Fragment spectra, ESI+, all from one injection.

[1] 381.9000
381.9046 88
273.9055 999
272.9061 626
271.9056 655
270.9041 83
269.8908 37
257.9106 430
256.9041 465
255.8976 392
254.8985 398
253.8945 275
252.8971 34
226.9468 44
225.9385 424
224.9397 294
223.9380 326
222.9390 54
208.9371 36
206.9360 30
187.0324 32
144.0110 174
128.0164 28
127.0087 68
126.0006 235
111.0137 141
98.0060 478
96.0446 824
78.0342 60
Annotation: Reads as inorganic or metal-containing ion. Estimated probability 0.80. Observed at 8.2 min.

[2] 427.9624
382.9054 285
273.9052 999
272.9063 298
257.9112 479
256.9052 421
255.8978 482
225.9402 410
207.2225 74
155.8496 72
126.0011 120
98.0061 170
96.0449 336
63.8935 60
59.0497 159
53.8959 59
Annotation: Losses from the precursor: C2H7N to 382.9054. Small ions: 59.0497 C3H7O+. No formula scored well. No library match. Observed at 8.4 min.

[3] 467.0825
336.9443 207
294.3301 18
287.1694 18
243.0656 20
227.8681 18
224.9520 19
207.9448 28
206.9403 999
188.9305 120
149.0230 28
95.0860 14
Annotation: Reads as inorganic or metal-containing ion. Estimated probability 0.80. Observed at 9.0 min.

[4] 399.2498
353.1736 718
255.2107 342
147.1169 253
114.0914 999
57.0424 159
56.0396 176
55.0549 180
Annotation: Tentative composition C18H40O7P+. A better scan would help confirm this. Observed at 10.4 min.

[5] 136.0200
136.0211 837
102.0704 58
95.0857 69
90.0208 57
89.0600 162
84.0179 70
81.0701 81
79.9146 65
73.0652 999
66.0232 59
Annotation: No formula scored well. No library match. Observed at 11.3 min.

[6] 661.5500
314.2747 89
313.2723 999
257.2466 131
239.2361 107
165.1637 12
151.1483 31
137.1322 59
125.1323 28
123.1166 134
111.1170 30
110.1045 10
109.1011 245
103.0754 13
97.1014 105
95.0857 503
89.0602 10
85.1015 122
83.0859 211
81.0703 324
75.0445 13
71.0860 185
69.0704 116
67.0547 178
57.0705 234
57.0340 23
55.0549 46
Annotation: Formula candidates: C38H78O6P+, score 0.64; C45H73O3+, score 0.14; C40H73N2O5+, score 0.10. If right, neutral C38H77O6P, [M+H]+. If C38H78O6P+: fragments: 313.2723 C19H37O3+, 257.2466 C16H33O2+, 239.2361 C16H31O+, 137.1322 C10H17+, 123.1166 C9H15+, 109.1011 C8H13+, 97.1014 C7H13+, 95.0857 C7H11+, 85.1015 C6H13+, 83.0859 C6H11+, 81.0703 C6H9+, 71.0860 C5H11+, 69.0704 C5H9+, 67.0547 C5H7+, 57.0705 C4H9+, 55.0549 C4H7+. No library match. Observed at 11.4 min.

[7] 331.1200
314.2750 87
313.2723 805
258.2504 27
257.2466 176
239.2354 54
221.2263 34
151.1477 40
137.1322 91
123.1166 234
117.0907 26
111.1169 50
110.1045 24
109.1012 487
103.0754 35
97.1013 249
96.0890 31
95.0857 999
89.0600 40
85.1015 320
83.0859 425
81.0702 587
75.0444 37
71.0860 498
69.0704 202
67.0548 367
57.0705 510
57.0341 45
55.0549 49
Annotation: Small ions: 137.1322 C10H17+, 123.1166 C9H15+, 111.1169 C8H15+, 109.1012 C8H13+, 97.1013 C7H13+, 95.0857 C7H11+, 85.1015 C6H13+, 83.0859 C6H11+, 81.0702 C6H9+, 71.0860 C5H11+, 69.0704 C5H9+, 67.0548 C5H7+, 57.0705 C4H9+. No formula scored well. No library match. Observed at 11.4 min.

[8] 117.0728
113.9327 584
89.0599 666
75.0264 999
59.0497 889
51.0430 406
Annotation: C6H13S+; most likely C6H12S as [M+H]+. No structure assigned. Some main peaks are unassigned, so the spectrum may be mixed. Observed at 12.5 min.

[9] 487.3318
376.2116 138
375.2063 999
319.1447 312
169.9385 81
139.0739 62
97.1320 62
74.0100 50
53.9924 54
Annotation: C30H48O3P+; most likely C30H47O3P as [M+H]+. No structure assigned. Estimated probability 0.76. Observed at 12.9 min.
Chance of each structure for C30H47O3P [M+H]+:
  CCP(=O)(Oc1ccc(C(C)(C)C)cc1C(C)(C)C)Oc1ccc(C(C)(C)C)cc1C(C)(C)C (in silico): 13%
  bis(2,4-ditert-butylphenyl) ethyl phosphite, CCOP(Oc1ccc(C(C)(C)C)cc1C(C)(C)C)Oc1ccc(C(C)(C)C)cc1C(C)(C)C: 6%
  bis(2,4-ditert-butyl-6-methylphenyl) hydrogen phosphite, Cc1cc(C(C)(C)C)cc(C(C)(C)C)c1OP(O)Oc1c(C)cc(C(C)(C)C)cc1C(C)(C)C: 4%
  other: 77%
Peaks:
  375.2063 = C22H32O3P+
  319.1447 = C18H24O3P+

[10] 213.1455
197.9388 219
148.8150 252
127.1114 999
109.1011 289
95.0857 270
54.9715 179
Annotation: C12H21O3+; most likely C12H20O3 as [M+H]+. No structure assigned. Estimated probability 0.77. Observed at 13.9 min.
Peaks:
  127.1114 = C8H15O+ (loss of C4H6O2)
  109.1011 = C8H13+
  95.0857 = C7H11+

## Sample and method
Organisms in the study include: Bacteria, Fungi
Mass spectrometer: Q Exactive Plus
Study design: Building material coupons (OSB, MDF, gypsum, mold-resistant gypsum) were naturally inoculated at three locations, then wetted or kept dry at high humidity and swabbed over 30 days. Metabolomics, amplicon sequencing and qPCR were used to follow microbial and metabolic succession.
Preparation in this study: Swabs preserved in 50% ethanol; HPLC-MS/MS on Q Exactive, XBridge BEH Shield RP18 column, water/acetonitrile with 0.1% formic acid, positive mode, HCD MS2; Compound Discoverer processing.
Material: building material coupon swab
Setting: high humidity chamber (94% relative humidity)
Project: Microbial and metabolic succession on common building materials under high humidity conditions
Keywords: metabolomics, built environment
